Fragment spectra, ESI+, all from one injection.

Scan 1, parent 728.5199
146.982		100 <C2H5NaO4P+>
211.206		3
523.472		41 <C33H63O4+>
543.495		8
544.498		20
545.450		34
668.490		8
669.440		12
728.519		5 <C38H76NNaO8P+ (precursor)>
-> C38H76NNaO8P+; most likely C38H76NO8P as [M+Na]+. No structure assigned. Elutes at 18.5 min.

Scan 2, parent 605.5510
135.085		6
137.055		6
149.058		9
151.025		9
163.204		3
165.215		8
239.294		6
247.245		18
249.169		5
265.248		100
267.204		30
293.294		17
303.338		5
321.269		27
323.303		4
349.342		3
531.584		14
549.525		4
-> Best ion formula, uncertain: C39H73O4+. Some main peaks are unassigned, so the spectrum may be mixed. Elutes at 18.8 min.

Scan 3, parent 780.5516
146.982		87 <C2H5NaO4P+>
439.223		3
575.505		41 <C37H67O4+>
597.487		100
721.479		61 <C39H71NaO8P+>
780.553		36 <C42H80NNaO8P+ (precursor)>
-> C42H80NNaO8P+; most likely C42H80NO8P as [M+Na]+. No structure assigned. Likely class: Glycerophospholipids. Elutes at 18.8 min.

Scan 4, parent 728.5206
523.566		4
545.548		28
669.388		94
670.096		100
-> The ion is C38H76NNaO8P+. This scan alone may not settle the call. Some main peaks are unassigned, so the spectrum may be mixed. Elutes at 18.3 min.

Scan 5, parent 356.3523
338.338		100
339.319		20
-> The ion is C22H46NO2+. Elutes at 19.0 min.

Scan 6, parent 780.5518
146.982		100 <C2H5NaO4P+>
465.238		3
575.504		41 <C37H67O4+>
597.486		70
721.478		19 <C39H71NaO8P+>
780.552		6 <C42H80NNaO8P+ (precursor)>
-> C42H80NNaO8P+; most likely C42H80NO8P as [M+Na]+. No structure assigned. Elutes at 19.1 min.

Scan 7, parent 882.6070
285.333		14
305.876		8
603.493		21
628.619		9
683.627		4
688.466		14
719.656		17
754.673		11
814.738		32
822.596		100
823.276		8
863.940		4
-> Best ion formula, uncertain: C45H89NO13P+. Another ion of the same compound would help confirm this. Elutes at 19.0 min.

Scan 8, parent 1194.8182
205.123		5 <C13H17O2+>
219.175		45 <C15H23O+>
415.176		12 <C23H27O7+>
471.238		9 <C27H35O7+>
527.302		7
563.229		100
619.291		66
675.354		67 <C40H51O9+>
711.281		8
729.292		18 <C41H45O12+>
731.417		75 <C44H59O9+>
767.341		5
785.356		3
787.479		29 <C48H67O9+>
823.406		4
843.542		26 <C52H75O9+>
879.473		4
899.605		26 <C56H83O9+>
-> Best ion formula, uncertain: C73H112NO12+. Elutes at 18.9 min.

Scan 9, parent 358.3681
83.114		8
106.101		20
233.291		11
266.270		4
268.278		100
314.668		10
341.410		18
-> The ion is C22H48NO2+. Elutes at 18.1 min.

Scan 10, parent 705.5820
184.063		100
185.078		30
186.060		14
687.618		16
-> Best ion formula, uncertain: C47H77O4+. This scan alone may not settle the call. Some main peaks are unassigned, so the spectrum may be mixed. Elutes at 18.6 min.

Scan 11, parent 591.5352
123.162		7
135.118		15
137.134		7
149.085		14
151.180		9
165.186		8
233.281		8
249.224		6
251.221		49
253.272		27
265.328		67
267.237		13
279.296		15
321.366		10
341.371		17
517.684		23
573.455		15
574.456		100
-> Best ion formula, uncertain: C38H71O4+. Some main peaks are unassigned, so the spectrum may be mixed. Elutes at 18.1 min.

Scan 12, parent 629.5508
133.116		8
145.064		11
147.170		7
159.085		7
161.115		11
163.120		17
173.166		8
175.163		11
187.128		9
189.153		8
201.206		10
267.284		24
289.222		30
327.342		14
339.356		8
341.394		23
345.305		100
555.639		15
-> Best ion formula, uncertain: C41H73O4+. This scan alone may not settle the call. Some main peaks are unassigned, so the spectrum may be mixed. Elutes at 18.1 min.

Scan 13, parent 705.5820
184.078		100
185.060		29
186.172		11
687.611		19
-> Best ion formula, uncertain: C47H77O4+. This scan alone may not settle the call. Some main peaks are unassigned, so the spectrum may be mixed. Elutes at 18.4 min.

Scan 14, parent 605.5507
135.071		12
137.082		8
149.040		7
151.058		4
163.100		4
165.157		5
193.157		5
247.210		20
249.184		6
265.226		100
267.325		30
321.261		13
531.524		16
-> Best ion formula, uncertain: C39H73O4+. This scan alone may not settle the call. Some main peaks are unassigned, so the spectrum may be mixed. Elutes at 19.0 min.

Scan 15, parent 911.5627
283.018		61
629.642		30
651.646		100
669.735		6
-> C47H85NaO13P+; most likely C47H85O13P as [M+Na]+. No structure assigned. Elutes at 18.2 min.

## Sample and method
Sample origin: Homo sapiens
Mass spectrometer: LTQ Orbitrap Velos
Study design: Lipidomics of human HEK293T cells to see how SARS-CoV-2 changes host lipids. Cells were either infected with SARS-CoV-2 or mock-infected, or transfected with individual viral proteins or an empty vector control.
Run details: strain: HEK293T; material: cells; time: 48 h; treatment: viral protein NSP1 plasmid
Dataset: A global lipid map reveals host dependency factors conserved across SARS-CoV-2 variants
